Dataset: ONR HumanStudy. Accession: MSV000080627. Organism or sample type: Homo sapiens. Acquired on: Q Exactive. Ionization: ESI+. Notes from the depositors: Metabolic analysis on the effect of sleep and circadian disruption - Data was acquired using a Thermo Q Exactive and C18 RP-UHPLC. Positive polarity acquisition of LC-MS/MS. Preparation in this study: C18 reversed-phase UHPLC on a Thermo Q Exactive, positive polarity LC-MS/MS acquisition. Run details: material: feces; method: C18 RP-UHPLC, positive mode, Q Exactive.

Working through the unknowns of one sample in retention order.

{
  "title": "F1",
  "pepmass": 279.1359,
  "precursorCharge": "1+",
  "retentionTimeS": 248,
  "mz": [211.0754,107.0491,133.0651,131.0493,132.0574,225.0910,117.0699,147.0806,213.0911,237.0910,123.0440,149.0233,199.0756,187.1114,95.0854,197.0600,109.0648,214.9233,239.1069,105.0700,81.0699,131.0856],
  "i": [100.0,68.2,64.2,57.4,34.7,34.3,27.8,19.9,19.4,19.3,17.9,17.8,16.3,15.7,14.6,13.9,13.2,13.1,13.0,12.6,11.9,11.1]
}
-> Ion formula probably C19H19O2+. Confidence 0.68.
Annotated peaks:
239.1069 = C16H15O2+ (loss of C3H4)
237.0910 = C16H13O2+ (loss of C3H6)
225.0910 = C15H13O2+ (loss of C4H6)
213.0911 = C14H13O2+ (loss of C5H6)
211.0754 = C14H11O2+ (loss of C5H8)
199.0756 = C13H11O2+ (loss of C6H8)
197.0600 = C13H9O2+ (loss of C6H10)
187.1114 = C13H15O+ (loss of C6H4O)
147.0806 = C10H11O+
133.0651 = C9H9O+
131.0856 = C10H11+
131.0493 = C9H7O+
123.0440 = C7H7O2+
117.0699 = C9H9+
109.0648 = C7H9O+
107.0491 = C7H7O+
105.0700 = C8H9+
95.0854 = C7H11+
81.0699 = C6H9+

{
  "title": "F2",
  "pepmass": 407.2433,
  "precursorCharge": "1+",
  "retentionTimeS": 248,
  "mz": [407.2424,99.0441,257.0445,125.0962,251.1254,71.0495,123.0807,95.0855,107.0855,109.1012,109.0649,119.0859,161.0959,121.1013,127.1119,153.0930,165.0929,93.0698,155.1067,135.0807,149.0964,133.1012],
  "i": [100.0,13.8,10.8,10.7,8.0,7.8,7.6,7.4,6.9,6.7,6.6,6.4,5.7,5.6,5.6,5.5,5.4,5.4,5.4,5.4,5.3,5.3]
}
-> Fragments with one fitting formula: 133.1012 C10H13+, 121.1013 C9H13+, 119.0859 C9H11+, 109.1012 C8H13+, 107.0855 C8H11+, 95.0855 C7H11+, 93.0698 C7H9+.

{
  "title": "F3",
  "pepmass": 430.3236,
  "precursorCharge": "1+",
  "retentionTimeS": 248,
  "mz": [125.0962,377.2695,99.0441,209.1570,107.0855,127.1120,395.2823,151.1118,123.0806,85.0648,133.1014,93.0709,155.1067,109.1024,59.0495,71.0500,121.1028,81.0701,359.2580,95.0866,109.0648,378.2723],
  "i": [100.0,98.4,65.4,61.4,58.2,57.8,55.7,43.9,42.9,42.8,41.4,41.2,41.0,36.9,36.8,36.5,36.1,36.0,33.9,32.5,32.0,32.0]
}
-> Fragments with one fitting formula: 133.1014 C10H13+, 109.1024 C8H13+, 107.0855 C8H11+, 95.0866 C7H11+, 93.0709 C7H9+, 81.0701 C6H9+, 71.0500 C4H7O+, 59.0495 C3H7O+.

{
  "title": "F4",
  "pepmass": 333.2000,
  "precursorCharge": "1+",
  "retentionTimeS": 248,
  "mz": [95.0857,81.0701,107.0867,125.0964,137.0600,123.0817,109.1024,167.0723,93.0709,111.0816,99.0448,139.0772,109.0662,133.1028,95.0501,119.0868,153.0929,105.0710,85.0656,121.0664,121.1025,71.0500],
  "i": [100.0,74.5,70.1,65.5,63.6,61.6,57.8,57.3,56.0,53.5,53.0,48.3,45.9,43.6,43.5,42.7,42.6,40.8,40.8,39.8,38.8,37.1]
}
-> Fragments with one fitting formula: 111.0816 C7H11O+, 109.1024 C8H13+, 107.0867 C8H11+, 105.0710 C8H9+, 99.0448 C5H7O2+, 95.0857 C7H11+, 95.0501 C6H7O+, 93.0709 C7H9+, 85.0656 C5H9O+, 81.0701 C6H9+, 71.0500 C4H7O+.

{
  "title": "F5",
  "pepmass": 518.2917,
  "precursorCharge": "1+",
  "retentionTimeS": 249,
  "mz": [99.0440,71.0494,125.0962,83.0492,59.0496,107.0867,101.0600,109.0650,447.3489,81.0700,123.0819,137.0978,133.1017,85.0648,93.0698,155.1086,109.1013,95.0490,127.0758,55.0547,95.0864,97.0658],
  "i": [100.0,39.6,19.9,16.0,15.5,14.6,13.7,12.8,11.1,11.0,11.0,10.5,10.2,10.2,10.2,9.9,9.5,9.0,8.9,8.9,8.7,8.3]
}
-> Fragments with one fitting formula: 133.1017 C10H13+, 109.1013 C8H13+, 107.0867 C8H11+, 97.0658 C6H9O+, 95.0864 C7H11+, 93.0698 C7H9+, 81.0700 C6H9+, 59.0496 C3H7O+, 55.0547 C4H7+.

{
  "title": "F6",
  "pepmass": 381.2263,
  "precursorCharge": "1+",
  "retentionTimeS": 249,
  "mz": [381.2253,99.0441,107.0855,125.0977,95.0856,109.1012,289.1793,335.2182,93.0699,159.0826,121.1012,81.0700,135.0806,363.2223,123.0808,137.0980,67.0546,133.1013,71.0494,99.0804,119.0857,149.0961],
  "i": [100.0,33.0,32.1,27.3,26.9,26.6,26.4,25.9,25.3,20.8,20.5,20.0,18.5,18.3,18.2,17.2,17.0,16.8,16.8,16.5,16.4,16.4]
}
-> Ion formula probably C21H33O6+. Confidence 0.64.
Annotated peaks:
381.2253 = precursor
289.1793 = C18H25O3+ (loss of C3H8O3)
149.0961 = C10H13O+
135.0806 = C9H11O+
133.1013 = C10H13+
121.1012 = C9H13+
119.0857 = C9H11+
109.1012 = C8H13+
107.0855 = C8H11+
99.0804 = C6H11O+
99.0441 = C5H7O2+
95.0856 = C7H11+
93.0699 = C7H9+
81.0700 = C6H9+
71.0494 = C4H7O+
67.0546 = C5H7+

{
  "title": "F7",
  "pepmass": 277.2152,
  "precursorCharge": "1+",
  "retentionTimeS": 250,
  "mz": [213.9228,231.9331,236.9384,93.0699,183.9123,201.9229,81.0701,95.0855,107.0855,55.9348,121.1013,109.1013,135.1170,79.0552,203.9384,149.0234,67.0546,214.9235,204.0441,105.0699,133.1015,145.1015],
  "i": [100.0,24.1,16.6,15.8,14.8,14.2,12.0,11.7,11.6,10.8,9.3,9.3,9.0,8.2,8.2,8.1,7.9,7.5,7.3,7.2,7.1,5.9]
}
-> Composition C18H29O2+; not identified further. Some main peaks are unassigned, so the spectrum may be mixed.

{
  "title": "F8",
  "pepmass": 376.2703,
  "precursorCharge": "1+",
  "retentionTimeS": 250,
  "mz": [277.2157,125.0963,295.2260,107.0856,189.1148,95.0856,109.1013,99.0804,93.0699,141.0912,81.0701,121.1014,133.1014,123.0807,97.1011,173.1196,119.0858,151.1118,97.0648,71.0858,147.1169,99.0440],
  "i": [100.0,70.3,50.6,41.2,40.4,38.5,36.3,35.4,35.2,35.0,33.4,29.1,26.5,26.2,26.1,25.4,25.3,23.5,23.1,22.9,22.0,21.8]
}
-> Formula candidates: C19H38NO6+ 0.65. Assuming C19H38NO6+: fragment formulas: 295.2260 C18H31O3+, 277.2157 C18H29O2+, 151.1118 C10H15O+, 147.1169 C11H15+, 141.0912 C8H13O2+, 133.1014 C10H13+, 121.1014 C9H13+, 119.0858 C9H11+, 109.1013 C8H13+, 107.0856 C8H11+, 99.0804 C6H11O+, 99.0440 C5H7O2+, 97.1011 C7H13+, 97.0648 C6H9O+, 95.0856 C7H11+, 93.0699 C7H9+, 81.0701 C6H9+, 71.0858 C5H11+.

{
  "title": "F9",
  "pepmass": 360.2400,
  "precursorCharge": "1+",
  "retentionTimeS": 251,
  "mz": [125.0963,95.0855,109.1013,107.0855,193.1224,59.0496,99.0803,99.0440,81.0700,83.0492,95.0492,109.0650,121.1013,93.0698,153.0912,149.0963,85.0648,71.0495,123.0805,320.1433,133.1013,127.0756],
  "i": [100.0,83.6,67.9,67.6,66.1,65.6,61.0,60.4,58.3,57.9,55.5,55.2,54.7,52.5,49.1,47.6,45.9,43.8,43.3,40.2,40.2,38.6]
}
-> Likely formula C18H30O6 ([M+NH4]+, ion C18H34NO6+). This scan alone may not settle the call. Confidence 0.71.
Annotated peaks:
193.1224 = C12H17O2+
153.0912 = C9H13O2+
149.0963 = C10H13O+
133.1013 = C10H13+
127.0756 = C7H11O2+
121.1013 = C9H13+
109.1013 = C8H13+
109.0650 = C7H9O+
107.0855 = C8H11+
99.0803 = C6H11O+
99.0440 = C5H7O2+
95.0855 = C7H11+
95.0492 = C6H7O+
93.0698 = C7H9+
85.0648 = C5H9O+
83.0492 = C5H7O+
81.0700 = C6H9+
71.0495 = C4H7O+
59.0496 = C3H7O+

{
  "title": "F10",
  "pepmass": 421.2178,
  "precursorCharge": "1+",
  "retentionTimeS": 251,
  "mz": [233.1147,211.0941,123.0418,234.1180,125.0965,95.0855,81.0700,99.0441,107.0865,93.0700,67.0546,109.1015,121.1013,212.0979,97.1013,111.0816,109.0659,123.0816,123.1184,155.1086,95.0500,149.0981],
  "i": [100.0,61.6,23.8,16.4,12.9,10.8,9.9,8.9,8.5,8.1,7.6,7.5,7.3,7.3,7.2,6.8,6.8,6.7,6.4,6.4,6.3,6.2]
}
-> Fragments with one fitting formula: 121.1013 C9H13+, 111.0816 C7H11O+, 109.1015 C8H13+, 109.0659 C7H9O+, 107.0865 C8H11+, 97.1013 C7H13+, 95.0855 C7H11+, 95.0500 C6H7O+, 93.0700 C7H9+, 81.0700 C6H9+, 67.0546 C5H7+.

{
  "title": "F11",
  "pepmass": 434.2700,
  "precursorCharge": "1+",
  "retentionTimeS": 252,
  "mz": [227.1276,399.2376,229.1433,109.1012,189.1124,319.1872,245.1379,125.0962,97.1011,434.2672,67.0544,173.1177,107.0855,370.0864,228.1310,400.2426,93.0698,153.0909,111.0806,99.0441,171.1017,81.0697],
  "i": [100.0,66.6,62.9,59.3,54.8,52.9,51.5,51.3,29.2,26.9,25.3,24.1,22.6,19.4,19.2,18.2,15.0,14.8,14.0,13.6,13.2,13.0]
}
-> Fragments with one fitting formula: 109.1012 C8H13+, 107.0855 C8H11+, 97.1011 C7H13+, 93.0698 C7H9+, 81.0697 C6H9+, 67.0544 C5H7+.

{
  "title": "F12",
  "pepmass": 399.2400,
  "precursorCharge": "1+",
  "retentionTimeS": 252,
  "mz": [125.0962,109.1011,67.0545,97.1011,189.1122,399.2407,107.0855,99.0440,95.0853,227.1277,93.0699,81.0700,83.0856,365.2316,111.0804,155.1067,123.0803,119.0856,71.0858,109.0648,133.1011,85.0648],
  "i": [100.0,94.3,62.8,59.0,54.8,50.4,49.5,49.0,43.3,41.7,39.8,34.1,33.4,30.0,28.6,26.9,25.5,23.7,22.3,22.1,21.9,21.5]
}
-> Ion formula probably C21H35O7+. This scan alone may not settle the call. Confidence 0.76.
Annotated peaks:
399.2407 = precursor
227.1277 = C12H19O4+
189.1122 = C9H17O4+
155.1067 = C9H15O2+
133.1011 = C10H13+
119.0856 = C9H11+
111.0804 = C7H11O+
109.1011 = C8H13+
109.0648 = C7H9O+
107.0855 = C8H11+
99.0440 = C5H7O2+
97.1011 = C7H13+
95.0853 = C7H11+
93.0699 = C7H9+
85.0648 = C5H9O+
83.0856 = C6H11+
81.0700 = C6H9+
71.0858 = C5H11+
67.0545 = C5H7+

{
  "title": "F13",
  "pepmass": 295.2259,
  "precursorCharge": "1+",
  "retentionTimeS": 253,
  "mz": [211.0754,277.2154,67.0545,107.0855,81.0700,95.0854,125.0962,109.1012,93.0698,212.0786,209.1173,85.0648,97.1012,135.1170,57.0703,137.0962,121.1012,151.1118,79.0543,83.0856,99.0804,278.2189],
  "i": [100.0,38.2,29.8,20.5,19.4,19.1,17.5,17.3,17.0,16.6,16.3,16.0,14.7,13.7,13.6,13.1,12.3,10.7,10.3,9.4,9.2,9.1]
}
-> Composition C18H31O3+; not identified further. Confidence 1.00.
Annotated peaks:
277.2154 = C18H29O2+ (loss of H2O)
209.1173 = C12H17O3+ (loss of C6H14)
151.1118 = C10H15O+
137.0962 = C9H13O+
135.1170 = C10H15+
121.1012 = C9H13+
109.1012 = C8H13+
107.0855 = C8H11+
99.0804 = C6H11O+
97.1012 = C7H13+
95.0854 = C7H11+
93.0698 = C7H9+
85.0648 = C5H9O+
83.0856 = C6H11+
81.0700 = C6H9+
79.0543 = C6H7+
67.0545 = C5H7+
57.0703 = C4H9+

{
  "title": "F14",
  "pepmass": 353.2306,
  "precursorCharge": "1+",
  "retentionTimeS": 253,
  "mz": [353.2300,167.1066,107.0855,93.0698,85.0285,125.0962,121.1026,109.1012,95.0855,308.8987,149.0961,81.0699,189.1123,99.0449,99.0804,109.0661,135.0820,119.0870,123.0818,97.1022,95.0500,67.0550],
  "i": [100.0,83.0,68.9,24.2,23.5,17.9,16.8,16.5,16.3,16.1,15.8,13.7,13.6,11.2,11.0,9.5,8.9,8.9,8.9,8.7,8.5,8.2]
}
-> Likely formula C20H32O5 ([M+H]+, ion C20H33O5+). This scan alone may not settle the call. Confidence 0.76.
Annotated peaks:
353.2300 = precursor
189.1123 = C9H17O4+
167.1066 = C10H15O2+
149.0961 = C10H13O+
109.1012 = C8H13+
109.0661 = C7H9O+
107.0855 = C8H11+
99.0804 = C6H11O+
99.0449 = C5H7O2+
97.1022 = C7H13+
95.0855 = C7H11+
95.0500 = C6H7O+
93.0698 = C7H9+
85.0285 = C4H5O2+
81.0699 = C6H9+
67.0550 = C5H7+

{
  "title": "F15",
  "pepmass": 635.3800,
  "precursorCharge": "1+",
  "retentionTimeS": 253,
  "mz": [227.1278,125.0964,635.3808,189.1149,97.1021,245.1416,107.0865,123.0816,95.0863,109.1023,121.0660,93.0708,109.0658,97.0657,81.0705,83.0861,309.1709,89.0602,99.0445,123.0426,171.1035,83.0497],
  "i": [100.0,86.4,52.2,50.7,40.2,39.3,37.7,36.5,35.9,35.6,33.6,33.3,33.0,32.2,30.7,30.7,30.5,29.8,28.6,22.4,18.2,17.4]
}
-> Fragments with one fitting formula: 121.0660 C8H9O+, 109.1023 C8H13+, 109.0658 C7H9O+, 107.0865 C8H11+, 97.1021 C7H13+, 97.0657 C6H9O+, 95.0863 C7H11+, 93.0708 C7H9+, 89.0602 C4H9O2+, 83.0861 C6H11+, 81.0705 C6H9+.

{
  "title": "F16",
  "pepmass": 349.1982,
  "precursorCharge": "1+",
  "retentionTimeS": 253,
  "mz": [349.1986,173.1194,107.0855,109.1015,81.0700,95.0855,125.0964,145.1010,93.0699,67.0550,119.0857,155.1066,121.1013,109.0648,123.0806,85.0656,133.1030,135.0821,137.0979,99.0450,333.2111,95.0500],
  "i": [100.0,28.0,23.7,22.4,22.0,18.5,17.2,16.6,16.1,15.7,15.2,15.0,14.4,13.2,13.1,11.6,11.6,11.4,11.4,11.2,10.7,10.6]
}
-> Ion formula probably C18H30NaO5+. Confidence 0.67.
Annotated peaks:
349.1986 = precursor
155.1066 = C9H15O2+
145.1010 = C11H13+
121.1013 = C9H13+
119.0857 = C9H11+
109.1015 = C8H13+
109.0648 = C7H9O+
107.0855 = C8H11+
99.0450 = C5H7O2+
95.0855 = C7H11+
95.0500 = C6H7O+
93.0699 = C7H9+
85.0656 = C5H9O+
81.0700 = C6H9+
67.0550 = C5H7+

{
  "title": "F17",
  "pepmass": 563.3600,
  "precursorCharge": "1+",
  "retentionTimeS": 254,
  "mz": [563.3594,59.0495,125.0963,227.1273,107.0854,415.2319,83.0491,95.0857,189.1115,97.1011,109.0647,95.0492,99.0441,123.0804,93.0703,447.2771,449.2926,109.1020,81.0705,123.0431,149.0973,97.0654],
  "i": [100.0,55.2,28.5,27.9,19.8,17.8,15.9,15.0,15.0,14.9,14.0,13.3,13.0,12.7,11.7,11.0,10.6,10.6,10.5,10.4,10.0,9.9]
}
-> Formula candidates: C32H51O8+ 0.28. Fragments with one fitting formula: 149.0973 C10H13O+, 109.1020 C8H13+, 107.0854 C8H11+, 97.1011 C7H13+, 97.0654 C6H9O+, 95.0857 C7H11+, 93.0703 C7H9+, 81.0705 C6H9+, 59.0495 C3H7O+.

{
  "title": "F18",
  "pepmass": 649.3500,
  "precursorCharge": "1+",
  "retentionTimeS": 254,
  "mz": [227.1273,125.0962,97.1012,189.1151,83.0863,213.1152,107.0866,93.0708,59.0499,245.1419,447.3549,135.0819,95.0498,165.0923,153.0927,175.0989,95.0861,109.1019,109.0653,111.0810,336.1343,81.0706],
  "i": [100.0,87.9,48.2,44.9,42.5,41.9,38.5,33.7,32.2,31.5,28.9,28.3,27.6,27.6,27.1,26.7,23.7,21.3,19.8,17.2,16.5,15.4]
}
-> Ion formula probably C33H54NaO11+. This ion alone may not settle the call. Confidence 0.71.
Annotated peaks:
227.1273 = C12H19O4+
165.0923 = C10H13O2+
111.0810 = C7H11O+
109.1019 = C8H13+
109.0653 = C7H9O+
107.0866 = C8H11+
97.1012 = C7H13+
95.0861 = C7H11+
95.0498 = C6H7O+
93.0708 = C7H9+
83.0863 = C6H11+
81.0706 = C6H9+
59.0499 = C3H7O+

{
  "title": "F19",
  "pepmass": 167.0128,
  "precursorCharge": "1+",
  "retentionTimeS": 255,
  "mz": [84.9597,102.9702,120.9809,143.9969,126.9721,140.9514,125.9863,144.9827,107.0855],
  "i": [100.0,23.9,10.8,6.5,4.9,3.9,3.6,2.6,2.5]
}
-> Likely inorganic or metal-containing ion. Confidence 0.80.

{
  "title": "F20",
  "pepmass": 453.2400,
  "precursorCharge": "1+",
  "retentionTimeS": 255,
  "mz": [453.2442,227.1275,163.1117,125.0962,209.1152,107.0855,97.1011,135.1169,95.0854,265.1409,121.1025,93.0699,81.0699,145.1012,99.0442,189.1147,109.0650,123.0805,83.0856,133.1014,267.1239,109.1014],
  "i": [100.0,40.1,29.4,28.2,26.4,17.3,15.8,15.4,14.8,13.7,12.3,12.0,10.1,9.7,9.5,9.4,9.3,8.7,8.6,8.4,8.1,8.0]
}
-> Fragments with one fitting formula: 145.1012 C11H13+, 135.1169 C10H15+, 133.1014 C10H13+, 109.1014 C8H13+, 107.0855 C8H11+, 97.1011 C7H13+, 95.0854 C7H11+, 93.0699 C7H9+, 83.0856 C6H11+, 81.0699 C6H9+.

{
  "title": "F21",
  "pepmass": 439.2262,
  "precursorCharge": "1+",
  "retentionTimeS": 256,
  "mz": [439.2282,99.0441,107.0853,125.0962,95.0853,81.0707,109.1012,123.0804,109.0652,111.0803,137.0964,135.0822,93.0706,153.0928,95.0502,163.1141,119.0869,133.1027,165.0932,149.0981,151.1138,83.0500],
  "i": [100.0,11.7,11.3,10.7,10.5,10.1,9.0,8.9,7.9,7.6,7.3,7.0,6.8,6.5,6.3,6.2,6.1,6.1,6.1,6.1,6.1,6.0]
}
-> Ion formula probably C21H36NaO8+. This ion alone may not settle the call. Confidence 0.61.
Annotated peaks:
439.2282 = precursor
137.0964 = C9H13O+
111.0803 = C7H11O+
109.1012 = C8H13+
109.0652 = C7H9O+
107.0853 = C8H11+
99.0441 = C5H7O2+
95.0853 = C7H11+
95.0502 = C6H7O+
93.0706 = C7H9+
83.0500 = C5H7O+
81.0707 = C6H9+

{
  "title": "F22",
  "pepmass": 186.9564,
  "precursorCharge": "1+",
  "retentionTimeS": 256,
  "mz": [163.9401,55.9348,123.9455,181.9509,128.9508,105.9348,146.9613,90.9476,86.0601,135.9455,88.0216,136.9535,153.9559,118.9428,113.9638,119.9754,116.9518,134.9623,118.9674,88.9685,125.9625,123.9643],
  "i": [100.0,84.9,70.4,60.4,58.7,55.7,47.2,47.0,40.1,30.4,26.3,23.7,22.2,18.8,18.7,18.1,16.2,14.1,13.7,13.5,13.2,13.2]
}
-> Likely inorganic or metal-containing ion. Confidence 0.80.
